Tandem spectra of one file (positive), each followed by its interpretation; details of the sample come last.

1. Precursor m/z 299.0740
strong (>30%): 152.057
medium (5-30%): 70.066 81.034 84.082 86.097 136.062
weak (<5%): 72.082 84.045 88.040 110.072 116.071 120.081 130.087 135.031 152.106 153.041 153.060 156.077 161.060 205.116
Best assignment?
Small ions: 136.062 C5H6N5+, 86.097 C5H12N+, 84.082 C5H10N+, 81.034 C5H5O+, 70.066 C4H8N+. Commonly read as 136.062 (protonated adenine), though other structures fit. Ranked ion formulas (unconfirmed): C9H11N6O6+, score 0.14. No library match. Retention 10.0 min.

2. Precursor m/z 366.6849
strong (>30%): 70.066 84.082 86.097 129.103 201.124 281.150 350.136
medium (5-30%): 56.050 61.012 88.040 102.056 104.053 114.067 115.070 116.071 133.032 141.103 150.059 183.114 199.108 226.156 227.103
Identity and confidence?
Small ions: 129.103 C6H13N2O+, 116.071 C5H10NO2+, 114.067 C4H8N3O+, 102.056 C4H8NO2+, 88.040 C3H6NO2+, 86.097 C5H12N+, 84.082 C5H10N+, 70.066 C4H8N+, 56.050 C3H6N+. Commonly read as 86.097 (leucine or isoleucine immonium), 84.082 (lysine or pipecolate immonium), 70.066 (proline immonium), though other structures fit. No confident formula. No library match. Retention 10.0 min.

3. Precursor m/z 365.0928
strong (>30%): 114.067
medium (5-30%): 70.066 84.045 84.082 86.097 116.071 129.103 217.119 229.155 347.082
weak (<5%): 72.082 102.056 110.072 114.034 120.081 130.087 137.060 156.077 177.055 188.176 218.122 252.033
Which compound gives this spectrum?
Neutral losses: H2O to 347.082. Small ions: 129.103 C6H13N2O+, 116.071 C5H10NO2+, 114.067 C4H8N3O+, 86.097 C5H12N+, 84.082 C5H10N+, 84.045 C4H6NO+, 70.066 C4H8N+. Ranked ion formulas (unconfirmed): C15H17N4O5S+, score 0.41. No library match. Retention 10.0 min.

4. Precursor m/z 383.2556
strong (>30%): 70.066 [C4H8N+] 72.082 [C4H10N+] 84.082 [C5H10N+] 86.097 [C5H12N+] 116.071 [C5H10NO2+]
medium (5-30%): 84.045 [C4H6NO+] 89.108 [C4H13N2+] 110.072 120.081 [C8H10N+] 127.087 [C6H11N2O+] 129.103 [C6H13N2O+] 130.087 [C6H12NO2+] 136.076 [C8H10NO+] 155.082 [C7H11N2O2+] 156.077 173.129 [C8H17N2O2+] 219.060 229.156 [C11H21N2O3+] 252.074 338.209 365.246 [C20H33N2O4+ (loss of H2O)] 367.130
What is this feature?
Likely formula C20H34N2O5 ([M+H]+, ion C20H35N2O5+). Confidence 0.90. Retention 10.0 min.

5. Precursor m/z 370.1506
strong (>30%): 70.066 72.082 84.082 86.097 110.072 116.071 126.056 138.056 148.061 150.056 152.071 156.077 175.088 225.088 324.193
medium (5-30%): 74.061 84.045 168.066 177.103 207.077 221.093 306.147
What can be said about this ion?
Small ions: 168.066 C8H10NO3+, 156.077 C6H10N3O2+, 152.071 C8H10NO2+, 138.056 C7H8NO2+, 126.056 C6H8NO2+, 116.071 C5H10NO2+, 110.072 C5H8N3+, 86.097 C5H12N+, 84.082 C5H10N+, 84.045 C4H6NO+, 74.061 C3H8NO+, 72.082 C4H10N+, 70.066 C4H8N+. Commonly read as 110.072 (histidine immonium), 86.097 (leucine or isoleucine immonium), 84.082 (lysine or pipecolate immonium), though other structures fit. No confident formula. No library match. Retention 10.0 min.

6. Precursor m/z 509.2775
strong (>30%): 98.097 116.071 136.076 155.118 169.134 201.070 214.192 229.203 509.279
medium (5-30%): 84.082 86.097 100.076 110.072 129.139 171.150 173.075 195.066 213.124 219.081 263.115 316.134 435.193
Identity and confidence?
Small ions: 136.076 C8H10NO+, 129.139 C7H17N2+, 116.071 C5H10NO2+, 110.072 C5H8N3+, 100.076 C5H10NO+, 98.097 C6H12N+, 86.097 C5H12N+, 84.082 C5H10N+. Commonly read as 136.076 (tyrosine immonium), 110.072 (histidine immonium), 84.082 (lysine or pipecolate immonium), though other structures fit. Ranked ion formulas (unconfirmed): C28H37N4O5+, score 0.13. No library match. Retention 10.0 min.

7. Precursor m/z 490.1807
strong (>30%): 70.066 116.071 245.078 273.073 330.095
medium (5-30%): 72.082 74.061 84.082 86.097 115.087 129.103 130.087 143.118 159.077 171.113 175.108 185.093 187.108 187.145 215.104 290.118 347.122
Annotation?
Small ions: 159.077 C6H11N2O3+, 143.118 C7H15N2O+, 130.087 C6H12NO2+, 129.103 C6H13N2O+, 116.071 C5H10NO2+, 115.087 C5H11N2O+, 86.097 C5H12N+, 84.082 C5H10N+, 74.061 C3H8NO+, 72.082 C4H10N+, 70.066 C4H8N+. Commonly read as 86.097 (leucine or isoleucine immonium), 70.066 (proline immonium), though other structures fit. No confident formula. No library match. Retention 10.0 min.

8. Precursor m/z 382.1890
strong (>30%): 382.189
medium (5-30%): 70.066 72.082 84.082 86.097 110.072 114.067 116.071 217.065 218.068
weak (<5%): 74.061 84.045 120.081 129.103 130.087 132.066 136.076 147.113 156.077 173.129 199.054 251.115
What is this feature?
Small ions: 156.077 C6H10N3O2+, 147.113 C6H15N2O2+, 136.076 C8H10NO+, 132.066 C5H10NO3+, 130.087 C6H12NO2+, 129.103 C6H13N2O+, 120.081 C8H10N+, 116.071 C5H10NO2+, 114.067 C4H8N3O+, 110.072 C5H8N3+, 86.097 C5H12N+, 84.082 C5H10N+, 84.045 C4H6NO+, 74.061 C3H8NO+, 72.082 C4H10N+, 70.066 C4H8N+. Commonly read as 120.081 (phenylalanine immonium), 110.072 (histidine immonium), 86.097 (leucine or isoleucine immonium), though other structures fit. Ranked ion formulas (unconfirmed): C20H24N5O3+, score 0.36. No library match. Retention 10.0 min.

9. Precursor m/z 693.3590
strong (>30%): 156.077 [C6H10N3O2+] 253.130 350.183
medium (5-30%): 70.066 [C4H8N+] 72.082 [C4H10N+] 74.061 [C3H8NO+] 110.072 [C5H8N3+] 126.056 [C6H8NO2+] 195.114 [C10H15N2O2+] 209.093 [C10H13N2O3+] 213.124 [C10H17N2O3+] 227.103 [C10H15N2O4+] 235.120 326.172 [C15H24N3O5+] 344.183 [C15H26N3O6+]
weak (<5%): 98.061 116.071 167.119 173.129 245.114 [C10H17N2O5+] 298.177 [C14H24N3O4+] 316.188
Which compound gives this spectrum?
Ion formula probably C31H49N8O10+. Confidence 0.82. Retention 10.0 min.

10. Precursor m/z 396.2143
strong (>30%): 187.145 [C9H19N2O2+]
medium (5-30%): 70.066 [C4H8N+] 84.082 [C5H10N+] 86.097 [C5H12N+] 101.072 [C4H9N2O+] 182.082 [C9H12NO3+] 215.140 [C10H19N2O3+] 396.215 [precursor]
weak (<5%): 72.082 74.061 84.045 110.072 116.071 [C5H10NO2+] 130.087 136.076 [C8H10NO+] 142.123 143.118 156.077 165.055 166.062 188.148 295.167
Annotation?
Likely formula C19H29N3O6 ([M+H]+, ion C19H30N3O6+). Class: Polypeptides. Confidence 0.99. Retention 10.0 min.
Candidates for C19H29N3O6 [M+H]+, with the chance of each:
Thr-Leu-Tyr, CC(C)CC(NC(=O)C(N)C(C)O)C(=O)NC(Cc1ccc(O)cc1)C(=O)O: 27%
Thr-Ile-Tyr, CCC(C)C(NC(=O)C(N)C(C)O)C(=O)NC(Cc1ccc(O)cc1)C(=O)O: 11%
none of these: 62%

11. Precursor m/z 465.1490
strong (>30%): 70.066 [C4H8N+] 86.097 [C5H12N+] 199.072 [C8H11N2O4+] 344.128 [C14H22N3O5S+]
medium (5-30%): 72.082 [C4H10N+] 84.045 [C4H6NO+] 84.082 [C5H10N+] 110.072 [C5H8N3+] 116.071 [C5H10NO2+] 120.081 [C8H10N+] 122.028 [C3H8NO2S+] 153.066 [C7H9N2O2+] 154.000 171.077 [C7H11N2O3+] 181.050 [C9H9O4+] 207.066 [C11H11O4+] 231.044 [C8H11N2O4S+] 235.084 235.112 [C9H19N2O3S+] 266.151 [C13H20N3O3+] 312.156 [C14H22N3O5+] 352.064 [C11H18N3O6S2+]
What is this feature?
Ion formula probably C17H29N4O7S2+. Confidence 0.67. Retention 10.1 min.

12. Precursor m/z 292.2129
strong (>30%): 70.066 [C4H8N+] 72.082 [C4H10N+] 84.082 [C5H10N+] 86.097 [C5H12N+] 110.072 116.071 [C5H10NO2+] 274.203 [C14H28NO4+ (loss of H2O)] 292.213 [precursor]
medium (5-30%): 69.071 [C5H9+] 84.045 [C4H6NO+] 88.040 [C3H6NO2+] 118.087 [C5H12NO2+] 120.081 [C8H10N+] 129.103 130.050 [C5H8NO3+] 130.087 [C6H12NO2+] 148.113 [C10H14N+] 156.077 200.984 201.124 246.990 256.192 [C14H26NO3+ (loss of 2 H2O)]
Best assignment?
Likely formula C14H29NO5 ([M+H]+, ion C14H30NO5+). Confidence 0.80. Retention 10.1 min.

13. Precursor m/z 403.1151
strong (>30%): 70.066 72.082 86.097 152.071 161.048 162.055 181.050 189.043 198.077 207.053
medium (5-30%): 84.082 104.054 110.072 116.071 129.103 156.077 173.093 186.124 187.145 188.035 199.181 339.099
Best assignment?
Ranked ion formulas (unconfirmed): C19H19N2O8+, score 0.66. The first would be C19H18N2O8 as [M+H]+. Under C19H19N2O8+: main product ions: 339.099 C18H15N2O5+, 198.077 C9H12NO4+, 188.035 C10H6NO3+, 181.050 C9H9O4+, 173.093 C7H13N2O3+, 162.055 C9H8NO2+, 152.071 C8H10NO2+, 116.071 C5H10NO2+, 86.097 C5H12N+, 84.082 C5H10N+, 72.082 C4H10N+, 70.066 C4H8N+. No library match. Retention 10.1 min.

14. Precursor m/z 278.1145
strong (>30%): 278.114 [precursor]
medium (5-30%): 70.066 [C4H8N+] 72.082 [C4H10N+] 84.082 [C5H10N+] 86.097 [C5H12N+] 110.072 [C5H8N3+] 116.071 [C5H10NO2+] 149.024 [C8H5O3+] 156.077 [C6H10N3O2+] 263.091 [C12H13N3O4+•]
weak (<5%): 69.071 [C5H9+] 84.045 [C4H6NO+] 88.040 [C3H6NO2+] 114.067 [C4H8N3O+] 120.081 [C8H10N+] 130.050 [C5H8NO3+] 130.087 [C6H12NO2+] 167.071 [C9H11O3+] 177.055 [C10H9O3+] 179.057 208.097 [C11H14NO3+ (loss of C2H2N2O)] 236.038
Identity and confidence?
Likely formula C13H15N3O4 ([M+H]+, ion C13H16N3O4+). Confidence 0.86. Retention 10.1 min.

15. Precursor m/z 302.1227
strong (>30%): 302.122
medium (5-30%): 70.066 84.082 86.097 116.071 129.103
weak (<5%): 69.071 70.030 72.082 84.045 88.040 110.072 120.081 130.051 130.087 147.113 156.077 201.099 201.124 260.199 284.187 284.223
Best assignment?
Small ions: 156.077 C6H10N3O2+, 147.113 C6H15N2O2+, 130.087 C6H12NO2+, 130.051 C5H8NO3+, 129.103 C6H13N2O+, 120.081 C8H10N+, 116.071 C5H10NO2+, 110.072 C5H8N3+, 88.040 C3H6NO2+, 86.097 C5H12N+, 84.082 C5H10N+, 84.045 C4H6NO+, 72.082 C4H10N+, 70.066 C4H8N+, 70.030 C3H4NO+, 69.071 C5H9+. Commonly read as 120.081 (phenylalanine immonium), 110.072 (histidine immonium), 86.097 (leucine or isoleucine immonium), though other structures fit. No confident formula. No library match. Retention 10.1 min.

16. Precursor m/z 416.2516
strong (>30%): 70.066 [C4H8N+] 86.097 [C5H12N+] 116.071 [C5H10NO2+]
medium (5-30%): 72.082 [C4H10N+] 84.045 [C4H6NO+] 84.082 [C5H10N+] 101.072 [C4H9N2O+] 110.072 [C5H8N3+] 129.103 [C6H13N2O+] 130.087 [C6H12NO2+] 132.102 [C6H14NO2+] 143.118 [C7H15N2O+] 148.113 [C10H14N+] 156.077 [C6H10N3O2+] 171.113 [C8H15N2O2+] 186.124 [C8H16N3O2+] 187.108 [C8H15N2O3+] 189.124 [C8H17N2O3+] 201.124 [C9H17N2O3+] 228.135 [C10H18N3O3+] 229.119 [C10H17N2O4+] 285.157 [C12H21N4O4+]
Annotation?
Ion formula probably C18H34N5O6+. Confidence 0.74. Retention 10.2 min.

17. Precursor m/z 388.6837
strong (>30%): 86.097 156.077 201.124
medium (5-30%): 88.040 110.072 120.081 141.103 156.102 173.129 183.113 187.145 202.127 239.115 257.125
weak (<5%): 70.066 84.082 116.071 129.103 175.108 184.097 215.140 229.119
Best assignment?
Small ions: 156.077 C6H10N3O2+, 120.081 C8H10N+, 110.072 C5H8N3+, 88.040 C3H6NO2+, 86.097 C5H12N+. Commonly read as 120.081 (phenylalanine immonium), 110.072 (histidine immonium), 86.097 (leucine or isoleucine immonium), though other structures fit. No confident formula. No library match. Retention 10.2 min.

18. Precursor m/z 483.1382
strong (>30%): 362.118 [C17H20N3O4S+]
medium (5-30%): 70.066 [C4H8N+] 72.082 [C4H10N+] 84.082 [C5H10N+] 86.097 [C5H12N+] 110.072 [C5H8N3+] 116.071 [C5H10NO2+] 130.087 [C6H12NO2+] 136.076 [C8H10NO+] 156.077 [C6H10N3O2+] 199.055 330.146 [C17H20N3O4+]
weak (<5%): 84.045 114.067 143.119 159.077 166.062 320.075 363.120 364.134 396.107 483.140 [precursor]
Identity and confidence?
Likely formula C20H26N4O6S2 ([M+H]+, ion C20H27N4O6S2+). Confidence 0.81. Retention 10.2 min.

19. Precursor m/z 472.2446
strong (>30%): 72.082 [C4H10N+] 163.039 [C9H7O3+] 222.113 [C12H16NO3+] 293.187 [C16H25N2O3+] 310.213 [C16H28N3O3+]
medium (5-30%): 70.066 [C4H8N+] 86.097 [C5H12N+] 116.071 [C5H10NO2+] 187.108 [C8H15N2O3+] 234.113 [C13H16NO3+] 239.140 [C12H19N2O3+] 472.247 [precursor]
weak (<5%): 84.082 [C5H10N+] 101.072 114.067 165.055 201.124 221.129 227.103 286.141 292.203 455.220
Which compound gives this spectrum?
Likely formula C25H33N3O6 ([M+H]+, ion C25H34N3O6+). Confidence 0.99. Retention 10.2 min.
Candidates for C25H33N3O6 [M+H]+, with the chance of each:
O=C(C=Cc1ccc(O)c(O)c1)NCCCCNCCCNC(=O)CCc1ccc(O)c(O)c1: 19%
NCCCCN(CCCNC(=O)CCc1ccc(O)c(O)c1)C(=O)C=Cc1ccc(O)c(O)c1 (in silico): 5%
none of these: 76%

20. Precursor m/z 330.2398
strong (>30%): 72.082 [C4H10N+] 86.097 [C5H12N+] 185.165 [C10H21N2O+]
medium (5-30%): 70.066 [C4H8N+] 84.082 [C5H10N+] 116.071 [C5H10NO2+] 213.161 [C11H21N2O2+] 217.156 [C10H21N2O3+]
weak (<5%): 69.071 71.069 84.045 110.072 118.087 130.087 148.113 169.134 170.138 183.150 184.154 199.147 231.171 313.071
What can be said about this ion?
Likely formula C16H31N3O4 ([M+H]+, ion C16H32N3O4+). Confidence 0.98. Retention 10.2 min.
Candidates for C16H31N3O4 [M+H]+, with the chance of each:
Leu-Val-Val, CC(C)CC(N)C(=O)NC(C(=O)NC(C(=O)O)C(C)C)C(C)C: 11%
Ile-Val-Val, CCC(C)C(N)C(=O)NC(C(=O)NC(C(=O)O)C(C)C)C(C)C: 5%
Val-Ile-Val, CCC(C)C(NC(=O)C(N)C(C)C)C(=O)NC(C(=O)O)C(C)C: 5%
Val-Leu-Val, CC(C)CC(NC(=O)C(N)C(C)C)C(=O)NC(C(=O)O)C(C)C: 3%
none of these: 76%

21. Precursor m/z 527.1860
strong (>30%): 147.059 [C5H11N2OS+] 268.079
medium (5-30%): 70.066 [C4H8N+] 84.082 [C5H10N+] 86.097 [C5H12N+] 116.071 [C5H10NO2+] 118.033 [C4H8NOS+] 136.076 [C8H10NO+] 149.075 [C5H13N2OS+] 151.984 181.047 197.042 199.072 [C8H11N2O4+] 205.047 211.145 [C11H19N2O2+] 217.138 [C10H21N2OS+] 229.155 [C11H21N2O3+] 231.044 [C8H11N2O4S+] 251.052 293.100 379.112 380.132 [C14H26N3O5S2+]
What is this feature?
Likely formula C19H34N4O9S2 ([M+H]+, ion C19H35N4O9S2+). Confidence 0.78. Retention 10.2 min.
Candidates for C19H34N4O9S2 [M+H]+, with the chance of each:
CC(C)(CO)C(O)C(=O)NCCC(=O)NCCSSCC(NC(=O)CCC(N)C(=O)O)C(=O)O (in silico): 13%
none of these: 87%

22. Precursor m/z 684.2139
strong (>30%): 70.066 [C4H8N+] 120.081 [C8H10N+] 186.088 [C7H12N3O3+] 189.103 [C11H13N2O+] 193.065 221.075 [C11H13N2OS+] 226.083 [C9H12N3O4+] 249.124 [C13H17N2O3+] 252.099 [C11H14N3O4+] 279.063 290.082 378.113
medium (5-30%): 84.045 [C4H6NO+] 102.056 [C4H8NO2+] 122.028 [C3H8NO2S+] 158.093 [C6H12N3O2+] 244.094 255.063 277.120 [C14H17N2O4+] 297.120 307.058 346.141
What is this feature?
Likely formula C27H37N7O10S2 ([M+H]+, ion C27H38N7O10S2+). Confidence 0.78. Retention 10.2 min.
Candidates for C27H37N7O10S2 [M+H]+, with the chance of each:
CC1NC(=O)C(CC(N)=O)NC(=O)C(CCC(=O)O)NC(=O)C(Cc2ccccc2)NC(=O)C(N)CSSCC(C(=O)O)NC1=O (in silico): 13%
none of these: 87%

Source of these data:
Source given for the study: C57BL/6
MS platform: Q-Exactive
Study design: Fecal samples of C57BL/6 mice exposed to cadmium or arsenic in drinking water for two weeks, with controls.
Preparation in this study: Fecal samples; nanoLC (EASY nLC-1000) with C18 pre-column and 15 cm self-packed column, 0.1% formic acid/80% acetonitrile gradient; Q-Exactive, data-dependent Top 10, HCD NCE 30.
Method: nanoLC Q-Exactive positive DDA
Dataset: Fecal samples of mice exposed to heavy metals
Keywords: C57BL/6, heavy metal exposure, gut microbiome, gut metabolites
